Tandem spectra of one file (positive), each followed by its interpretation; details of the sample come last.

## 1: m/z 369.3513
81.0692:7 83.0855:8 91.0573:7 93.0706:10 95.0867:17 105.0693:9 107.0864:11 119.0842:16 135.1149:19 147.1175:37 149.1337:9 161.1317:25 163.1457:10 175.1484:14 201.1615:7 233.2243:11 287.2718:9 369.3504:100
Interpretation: Composition C27H45+; not identified further. RT = 559 s

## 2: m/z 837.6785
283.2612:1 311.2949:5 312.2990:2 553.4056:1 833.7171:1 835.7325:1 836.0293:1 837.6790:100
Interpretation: Tentative composition C48H94NaO9+. Estimated probability 0.62. RT = 600 s.
Peak assignments: 283.2612 C18H35O2+; 311.2949 C20H39O2+; 553.4056 C30H58NaO7+; 837.6790 precursor
Candidates for C48H94O9 [M+Na]+, with the chance of each: 0.49 CCCCCCCCCCCCCCCCCC(=O)OCCOCCOCCOCCOCCOCCOC(=O)CCCCCCCCCCCCCCCCC; 0.51 not listed

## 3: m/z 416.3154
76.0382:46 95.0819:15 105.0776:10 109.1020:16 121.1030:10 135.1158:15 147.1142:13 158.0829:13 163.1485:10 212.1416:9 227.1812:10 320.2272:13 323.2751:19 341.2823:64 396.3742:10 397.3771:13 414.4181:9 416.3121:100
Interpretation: Precursor loses C2H5NO2 to 341.2823. Fragments with one fitting formula: 163.1485 C12H19+, 135.1158 C10H15+. RT = 572 s

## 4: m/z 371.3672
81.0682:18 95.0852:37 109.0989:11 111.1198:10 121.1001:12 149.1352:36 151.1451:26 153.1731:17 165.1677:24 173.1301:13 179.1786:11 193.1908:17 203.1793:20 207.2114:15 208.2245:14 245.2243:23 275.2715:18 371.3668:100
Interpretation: Composition C27H47+; not identified further. RT = 575 s

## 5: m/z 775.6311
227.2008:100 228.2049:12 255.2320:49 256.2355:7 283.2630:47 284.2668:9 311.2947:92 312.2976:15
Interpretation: Tentative composition C44H87O10+. Another ion of the same compound would help confirm this. Estimated probability 0.77. RT = 552 s.
Peak assignments: 227.2008 C14H27O2+; 255.2320 C16H31O2+; 283.2630 C18H35O2+; 311.2947 C20H39O2+

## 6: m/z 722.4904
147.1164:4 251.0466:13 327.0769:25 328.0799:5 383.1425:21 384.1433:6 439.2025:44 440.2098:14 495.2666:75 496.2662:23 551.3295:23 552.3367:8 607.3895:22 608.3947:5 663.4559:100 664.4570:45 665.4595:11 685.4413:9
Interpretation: Tentative composition C44H69NO5P+. Estimated probability 0.58. RT = 565 s.
Peak assignments: 251.0466 C12H12O4P+; 327.0769 C18H16O4P+; 439.2025 C26H32O4P+; 440.2098 C26H33O4P+•; 495.2666 C30H40O4P+; 551.3295 C34H48O4P+; 607.3895 C38H56O4P+; 663.4559 C42H64O4P+ (C2H5NO lost)

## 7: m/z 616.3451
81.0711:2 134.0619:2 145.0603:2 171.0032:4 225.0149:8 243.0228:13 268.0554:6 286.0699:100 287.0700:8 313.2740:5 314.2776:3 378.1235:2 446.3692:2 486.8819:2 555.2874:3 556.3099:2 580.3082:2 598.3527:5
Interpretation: C27H55NO12P+; most likely C27H54NO12P as [M+H]+. No structure assigned. Likely class: Glycerophospholipids. Estimated probability 0.76. RT = 604 s.
Peak assignments: 225.0149 C6H10O7P+; 286.0699 C15H12NO5+; 313.2740 C19H37O3+

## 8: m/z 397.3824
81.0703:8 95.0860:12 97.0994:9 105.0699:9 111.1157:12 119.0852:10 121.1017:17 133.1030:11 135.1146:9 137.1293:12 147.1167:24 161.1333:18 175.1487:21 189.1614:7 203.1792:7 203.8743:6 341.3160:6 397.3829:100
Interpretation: Tentative composition C29H49+. RT = 594 s

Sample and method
Organism or sample type: Homo sapiens
Acquired on: maXis
Method: maXis QTOF LC-MS
Treatment: diet with fewer than 10 types of plants
Project: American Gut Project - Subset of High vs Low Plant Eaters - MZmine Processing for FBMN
